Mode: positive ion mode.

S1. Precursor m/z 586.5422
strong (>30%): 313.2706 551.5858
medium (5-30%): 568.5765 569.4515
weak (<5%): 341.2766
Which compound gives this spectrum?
Ion formula C35H72NO5+; adduct and structure open. This scan alone may not settle the call. Much of the strong signal is not assigned to this ion. Retention 1402 s.

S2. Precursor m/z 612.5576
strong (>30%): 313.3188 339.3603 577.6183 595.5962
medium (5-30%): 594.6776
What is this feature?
Ion formula C37H74NO5+; adduct and structure open. This scan alone may not settle the call. Much of the strong signal is not assigned to this ion. Retention 1404 s.

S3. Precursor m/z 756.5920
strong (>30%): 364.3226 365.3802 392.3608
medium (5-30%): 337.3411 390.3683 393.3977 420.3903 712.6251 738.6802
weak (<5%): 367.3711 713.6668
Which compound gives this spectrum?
Ion formula C43H83NO7P+; adduct and structure open. This scan alone may not settle the call. Much of the strong signal is not assigned to this ion. Retention 1405 s.

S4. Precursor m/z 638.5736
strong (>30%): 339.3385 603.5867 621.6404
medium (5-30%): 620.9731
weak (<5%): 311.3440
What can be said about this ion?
Likely inorganic or metal-containing ion. Retention 1410 s.

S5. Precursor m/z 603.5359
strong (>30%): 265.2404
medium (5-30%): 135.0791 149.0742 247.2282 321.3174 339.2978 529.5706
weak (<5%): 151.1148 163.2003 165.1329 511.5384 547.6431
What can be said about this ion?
Tentative composition C39H71O4+. Much of the strong signal is not assigned to this ion. Retention 1411 s.

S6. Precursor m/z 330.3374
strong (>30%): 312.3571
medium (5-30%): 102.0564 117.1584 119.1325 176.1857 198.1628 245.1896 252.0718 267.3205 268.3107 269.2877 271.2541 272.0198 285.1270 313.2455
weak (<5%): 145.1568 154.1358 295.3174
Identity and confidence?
Tentative composition C20H44NO2+. Much of the strong signal is not assigned to this ion. Retention 1412 s.

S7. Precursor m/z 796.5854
strong (>30%): 120.9666 164.0090 [C2H8NNaO4P+] 633.5843 [C41H77O4+] 655.5663 [C41H76NaO4+]
medium (5-30%): 145.9984 [C2H6NNaO3P+] 184.0741 441.2393 [C21H39NaO6P+] 753.5435 [C41H79NaO8P+] 796.5797 [C43H84NNaO8P+ (precursor)]
weak (<5%): 471.2865 673.5763
Best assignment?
Tentative composition C43H84NNaO8P+. Class: Glycerophospholipids. Retention 1415 s.

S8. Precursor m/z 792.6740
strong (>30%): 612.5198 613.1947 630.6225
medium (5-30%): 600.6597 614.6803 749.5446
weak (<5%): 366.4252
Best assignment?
Tentative composition C48H90NO7+. This scan alone may not settle the call. Retention 1418 s.

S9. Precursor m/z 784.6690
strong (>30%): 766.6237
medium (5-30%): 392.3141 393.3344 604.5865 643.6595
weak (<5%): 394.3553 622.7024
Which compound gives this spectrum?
Tentative composition C46H90NO8+. This scan alone may not settle the call. Much of the strong signal is not assigned to this ion. Retention 1420 s.

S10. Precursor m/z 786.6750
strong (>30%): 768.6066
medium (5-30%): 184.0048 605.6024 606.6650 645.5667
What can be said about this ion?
Tentative composition C46H90NO8+. What was isolated is the M+2 isotope of that ion. Retention 1423 s.

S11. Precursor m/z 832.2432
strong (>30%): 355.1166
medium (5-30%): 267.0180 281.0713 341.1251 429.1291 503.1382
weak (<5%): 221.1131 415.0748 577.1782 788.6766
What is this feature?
Likely siloxane background ion. This scan alone may not settle the call. Retention 1426 s.

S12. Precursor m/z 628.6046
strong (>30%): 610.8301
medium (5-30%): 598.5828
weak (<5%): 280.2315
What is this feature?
Likely inorganic or metal-containing ion. Retention 1426 s.

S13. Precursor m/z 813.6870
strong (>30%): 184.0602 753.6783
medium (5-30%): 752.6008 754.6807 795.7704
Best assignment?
Tentative composition C47H94N2O6P+. Retention 1427 s.

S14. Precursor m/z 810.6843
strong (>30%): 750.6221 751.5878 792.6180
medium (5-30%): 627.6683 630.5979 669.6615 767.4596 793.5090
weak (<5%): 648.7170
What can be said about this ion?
Tentative composition C48H92NO8+. This scan alone may not settle the call. Much of the strong signal is not assigned to this ion. Retention 1429 s.

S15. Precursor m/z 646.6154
strong (>30%): 262.2536 [C18H32N+]
medium (5-30%): 108.0721 130.9227 174.9733 187.2123 243.0979 250.2535 [C17H32N+] 264.2703 [C18H34N+] 267.7863 280.2651 [C18H34NO+] 324.0004 377.0779 378.4081 466.6725 541.9607 599.4799 605.4060 623.6007
Which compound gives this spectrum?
Ion C42H80NO3+, likely [M+H]+ of C42H79NO3; structure open. This scan alone may not settle the call. Retention 1429 s.

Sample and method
Source: Homo sapiens
Acquired on: LTQ Orbitrap Velos
Preparation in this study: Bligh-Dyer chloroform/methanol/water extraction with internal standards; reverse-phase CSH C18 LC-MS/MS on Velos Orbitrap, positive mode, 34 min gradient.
Treatment: viral protein NSP11 plasmid
Time: 48 h
Strain: HEK293T
Material: cells
Study: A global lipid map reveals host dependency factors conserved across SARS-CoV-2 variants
